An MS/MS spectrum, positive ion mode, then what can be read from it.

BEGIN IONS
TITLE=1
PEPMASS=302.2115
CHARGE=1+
97.0653 4 C6H9O+
113.0600 3 C6H9O2+
115.0757 3 C6H11O2+
121.1015 3
123.0807 8
135.0806 11 C9H11O+
141.0910 7 C8H13O2+
209.1173 4
221.1535 3 C14H21O2+ (C5H7N lost)
231.1378 3 C15H19O2+ (C4H9N lost)
249.1487 6
267.1591 7
285.1693 3
302.2115 100 C19H28NO2+ precursor
END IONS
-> Tentative composition C19H28NO2+. Estimated probability 0.81. Retention time: 365 s.
Structure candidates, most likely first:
  CC12CC=C(O)CC1=CCC1C2CCC2(C)C(N)C(=O)CC12 as [M+H]+ (0.10)
  Androsta-4,6-diene-3,17-dione, CC12CCC3C(C=CC4=CC(=O)CCC43C)C1CCC2=O as [M+NH4]+ (0.05)
  Androsta-1,4-Dien-3,17-Dione, CC12C=CC(=O)C=C1CCC1C2CCC2(C)C(=O)CCC12 as [M+NH4]+ (0.04)
  something else (0.81)

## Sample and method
Study organism: Bacillariophyta
MS platform: Q Exactive
Preparation in this study: Culture extracts concentrated by PPL solid-phase extraction; analysed on a Q Exactive LC-MS.
Extract: PPL solid-phase extraction
Dataset: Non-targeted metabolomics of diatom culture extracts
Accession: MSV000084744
